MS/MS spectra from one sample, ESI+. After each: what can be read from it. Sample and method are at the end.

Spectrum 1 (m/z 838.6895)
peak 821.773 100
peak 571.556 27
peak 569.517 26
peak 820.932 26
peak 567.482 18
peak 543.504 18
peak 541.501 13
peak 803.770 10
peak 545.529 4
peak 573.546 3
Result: Tentative composition C53H92NO6+. This scan alone may not settle the call. Much of the strong signal is not assigned to this ion. tR 1536 s.

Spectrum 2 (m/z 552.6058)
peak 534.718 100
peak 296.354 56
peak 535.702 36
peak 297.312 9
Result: Likely inorganic or metal-containing ion. (p = 0.80). tR 1537 s.

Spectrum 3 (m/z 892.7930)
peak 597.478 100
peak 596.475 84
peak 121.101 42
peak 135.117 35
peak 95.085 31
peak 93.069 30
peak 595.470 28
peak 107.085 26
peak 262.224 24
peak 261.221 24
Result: Small ions: 135.117 C10H15+, 121.101 C9H13+, 107.085 C8H11+, 95.085 C7H11+, 93.069 C7H9+. Formula: undetermined. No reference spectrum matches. tR 1541 s.

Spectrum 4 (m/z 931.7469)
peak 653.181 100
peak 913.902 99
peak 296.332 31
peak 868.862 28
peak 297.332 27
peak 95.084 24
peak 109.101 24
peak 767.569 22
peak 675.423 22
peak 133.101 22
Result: Tentative composition C59H99N2O6+. This ion alone may not settle the call. tR 1545 s.

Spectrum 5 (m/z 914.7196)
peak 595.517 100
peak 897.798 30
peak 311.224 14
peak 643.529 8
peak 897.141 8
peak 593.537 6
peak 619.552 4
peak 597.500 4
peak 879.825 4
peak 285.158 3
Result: Ion formula C59H96NO6+; adduct and structure open. Likely class: Glycerolipids. This scan alone may not settle the call. (p = 0.98). tR 1547 s.
Peak formulas, by exact mass: 643.529: C41H71O5+; 311.224: C21H29NO+•

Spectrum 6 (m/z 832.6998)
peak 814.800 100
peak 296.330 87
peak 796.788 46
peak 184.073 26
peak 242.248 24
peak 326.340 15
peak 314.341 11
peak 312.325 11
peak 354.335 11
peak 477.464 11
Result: Formula: undetermined. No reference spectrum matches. tR 1547 s.

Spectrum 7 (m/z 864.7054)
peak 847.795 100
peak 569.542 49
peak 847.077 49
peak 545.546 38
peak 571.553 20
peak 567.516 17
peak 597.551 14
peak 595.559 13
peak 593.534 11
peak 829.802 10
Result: Ion formula C55H94NO6+; adduct and structure open. This scan alone may not settle the call. tR 1549 s.

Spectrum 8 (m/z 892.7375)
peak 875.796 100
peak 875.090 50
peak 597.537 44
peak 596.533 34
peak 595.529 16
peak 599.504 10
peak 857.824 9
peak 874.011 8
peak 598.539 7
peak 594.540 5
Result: Tentative composition C57H98NO6+. Much of the strong signal is not assigned to this ion. tR 1551 s.

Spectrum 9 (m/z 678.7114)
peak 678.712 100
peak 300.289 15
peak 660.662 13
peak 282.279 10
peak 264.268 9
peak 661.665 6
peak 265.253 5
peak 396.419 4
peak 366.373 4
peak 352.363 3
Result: Tentative composition C45H92NO2+. This scan alone may not settle the call. (p = 0.69). tR 1551 s.
Peak formulas, by exact mass: 678.712: precursor; 396.419: C26H54NO+; 366.373: C24H48NO+; 300.289: C18H38NO2+; 282.279: C18H36NO+; 265.253: C18H33O+; 264.268: C18H34N+

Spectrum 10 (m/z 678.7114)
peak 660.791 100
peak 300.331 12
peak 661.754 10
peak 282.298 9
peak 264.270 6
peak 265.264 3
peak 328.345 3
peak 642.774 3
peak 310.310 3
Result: Tentative composition C45H92NO2+. This scan alone may not settle the call. tR 1551 s.

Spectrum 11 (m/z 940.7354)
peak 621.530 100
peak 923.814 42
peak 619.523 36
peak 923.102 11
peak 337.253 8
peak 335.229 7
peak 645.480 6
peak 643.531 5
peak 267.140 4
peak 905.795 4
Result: Tentative composition C61H98NO6+. This scan alone may not settle the call. (p = 0.73). tR 1553 s.
Peak formulas, by exact mass: 621.530: C38H71NO5+•; 619.523: C46H67+; 337.253: C24H33O+

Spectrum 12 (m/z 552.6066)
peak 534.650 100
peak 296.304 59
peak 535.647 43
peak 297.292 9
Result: Tentative composition C37H78NO+. This scan alone may not settle the call. tR 1556 s.

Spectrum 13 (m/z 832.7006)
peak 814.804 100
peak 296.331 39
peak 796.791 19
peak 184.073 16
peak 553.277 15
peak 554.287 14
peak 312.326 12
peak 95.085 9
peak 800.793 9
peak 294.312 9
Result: Formula: undetermined. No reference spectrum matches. tR 1557 s.

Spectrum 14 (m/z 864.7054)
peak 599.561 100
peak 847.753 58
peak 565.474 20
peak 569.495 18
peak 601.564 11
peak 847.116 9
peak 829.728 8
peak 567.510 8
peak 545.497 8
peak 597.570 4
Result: Tentative composition C55H94NO6+. This scan alone may not settle the call. (p = 0.72). tR 1558 s.
Peak formulas, by exact mass: 569.495: C41H63N+•; 567.510: C39H67O2+

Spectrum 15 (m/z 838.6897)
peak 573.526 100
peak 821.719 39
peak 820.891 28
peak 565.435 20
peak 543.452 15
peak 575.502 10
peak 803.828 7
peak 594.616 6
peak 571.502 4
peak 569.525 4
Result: Tentative composition C53H92NO6+. (p = 0.76). tR 1559 s.
Peak formulas, by exact mass: 594.616: C39H80NO2+; 575.502: C37H67O4+; 573.526: C41H67N+•

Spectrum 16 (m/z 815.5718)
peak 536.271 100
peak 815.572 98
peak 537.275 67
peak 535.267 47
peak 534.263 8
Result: Tentative composition C53H73N4O3+. The selected precursor is its M+2 isotope peak. tR 1559 s.

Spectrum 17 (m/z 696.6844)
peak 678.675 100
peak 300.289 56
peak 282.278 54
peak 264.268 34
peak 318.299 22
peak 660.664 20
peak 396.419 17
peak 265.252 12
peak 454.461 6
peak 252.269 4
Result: Tentatively the lipid Cer 44:0;O3 (C44H89NO4, [M+H]+). (p = 0.67). tR 1560 s.
Peak formulas, by exact mass: 678.675: C44H88NO3+ (loss of H2O); 660.664: C44H86NO2+ (loss of 2 H2O); 454.461: C29H60NO2+; 396.419: C26H54NO+; 318.299: C18H40NO3+; 300.289: C18H38NO2+; 282.278: C18H36NO+; 265.252: C18H33O+; 264.268: C18H34N+; 252.269: C17H34N+

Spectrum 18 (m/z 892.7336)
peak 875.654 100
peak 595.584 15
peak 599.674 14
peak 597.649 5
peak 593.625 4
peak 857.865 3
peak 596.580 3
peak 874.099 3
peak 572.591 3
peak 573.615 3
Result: Ion formula C57H98NO6+; adduct and structure open. This scan alone may not settle the call. Much of the strong signal is not assigned to this ion. tR 1561 s.

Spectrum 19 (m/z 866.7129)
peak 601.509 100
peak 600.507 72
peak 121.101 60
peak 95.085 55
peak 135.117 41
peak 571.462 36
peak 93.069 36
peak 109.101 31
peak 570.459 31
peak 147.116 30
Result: Tentative composition C55H94NO6+. The selected precursor is its M+2 isotope peak. (p = 0.53). tR 1561 s.

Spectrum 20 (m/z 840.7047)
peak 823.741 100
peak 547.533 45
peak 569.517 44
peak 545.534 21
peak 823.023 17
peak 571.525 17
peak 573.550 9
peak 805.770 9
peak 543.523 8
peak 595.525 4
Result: Tentative composition C53H94NO6+. This scan alone may not settle the call. tR 1565 s.

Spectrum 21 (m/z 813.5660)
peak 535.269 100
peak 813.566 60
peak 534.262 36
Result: Likely formula C53H72N4O3 ([M+H]+, ion C53H73N4O3+). Likely class: Tetrapyrroles and derivatives. (p = 0.83). tR 1565 s.
Peak formulas, by exact mass: 813.566: precursor; 535.269: C33H35N4O3+; 534.262: C33H34N4O3+•
Chance of each structure for C53H72N4O3 [M+H]+: 0.45 C=CC1=C(C)C2=NC1=CC1=NC(=CC3=C(C)C4=C(O)CC(=C5NC(=C2)C(C)C5CCC(=O)OCC=C(C)CCCC(C)CCCC(C)CCCC(C)C)C4=N3)C(CC)=C1C; 0.55 something else

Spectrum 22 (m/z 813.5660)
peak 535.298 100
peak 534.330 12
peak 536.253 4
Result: Tentative composition C53H73N4O3+. This scan alone may not settle the call. tR 1566 s.

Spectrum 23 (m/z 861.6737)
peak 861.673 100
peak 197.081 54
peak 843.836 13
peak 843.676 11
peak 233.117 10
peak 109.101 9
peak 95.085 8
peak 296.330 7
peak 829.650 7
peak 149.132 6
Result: Losses from the precursor: CH4O to 829.650. Small ions: 149.132 C11H17+, 109.101 C8H13+, 95.085 C7H11+. Formula: undetermined. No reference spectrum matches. tR 1567 s.

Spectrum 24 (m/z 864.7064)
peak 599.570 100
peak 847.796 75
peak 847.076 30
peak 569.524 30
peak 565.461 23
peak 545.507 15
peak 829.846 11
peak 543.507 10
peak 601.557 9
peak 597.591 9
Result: Tentative composition C55H94NO6+. This scan alone may not settle the call. tR 1568 s.

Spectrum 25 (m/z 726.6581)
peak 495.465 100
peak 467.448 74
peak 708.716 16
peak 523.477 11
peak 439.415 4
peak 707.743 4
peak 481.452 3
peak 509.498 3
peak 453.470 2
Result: Ion formula C44H88NO6+; adduct and structure open. This scan alone may not settle the call. tR 1568 s.

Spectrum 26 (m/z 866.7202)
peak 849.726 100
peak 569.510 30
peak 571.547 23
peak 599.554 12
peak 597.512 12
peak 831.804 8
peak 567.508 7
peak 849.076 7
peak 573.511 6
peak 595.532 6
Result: Tentative composition C55H96NO6+. tR 1570 s.

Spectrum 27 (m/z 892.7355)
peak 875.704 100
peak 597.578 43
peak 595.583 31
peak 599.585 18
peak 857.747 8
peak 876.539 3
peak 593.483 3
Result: Tentative composition C57H98NO6+. This scan alone may not settle the call. tR 1570 s.

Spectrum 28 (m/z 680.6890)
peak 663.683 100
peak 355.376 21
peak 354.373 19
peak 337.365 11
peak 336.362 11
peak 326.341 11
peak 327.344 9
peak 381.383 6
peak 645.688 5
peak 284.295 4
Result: Ion formula C44H90NO3+; adduct and structure open. tR 1570 s.

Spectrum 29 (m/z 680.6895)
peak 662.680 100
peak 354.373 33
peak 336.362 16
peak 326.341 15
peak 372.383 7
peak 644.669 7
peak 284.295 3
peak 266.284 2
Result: Probably Cer 44:0;O2, C44H89NO3, as [M+H]+. (p = 0.87). tR 1571 s.
Peak formulas, by exact mass: 662.680: C44H88NO2+ (loss of H2O); 644.669: C44H86NO+ (loss of 2 H2O); 372.383: C23H50NO2+; 354.373: C23H48NO+; 336.362: C23H46N+; 326.341: C21H44NO+

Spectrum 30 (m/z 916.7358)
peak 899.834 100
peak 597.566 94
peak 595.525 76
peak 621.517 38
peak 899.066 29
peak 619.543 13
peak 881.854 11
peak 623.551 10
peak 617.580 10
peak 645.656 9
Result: Tentative composition C59H98NO6+. tR 1572 s.

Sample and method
Source given for the study: soil microbial community
Acquired on: LTQ Orbitrap Velos Pro
Preparation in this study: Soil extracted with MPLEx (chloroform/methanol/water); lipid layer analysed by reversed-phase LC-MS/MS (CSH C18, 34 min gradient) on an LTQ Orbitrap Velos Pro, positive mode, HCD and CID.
Sample: material: arid grassland soil; treatment: rewetting with water to 19% gravimetric water; method: LC-MS/MS positive mode, reversed-phase lipidomics; time: 180 min after wet-up
Dataset: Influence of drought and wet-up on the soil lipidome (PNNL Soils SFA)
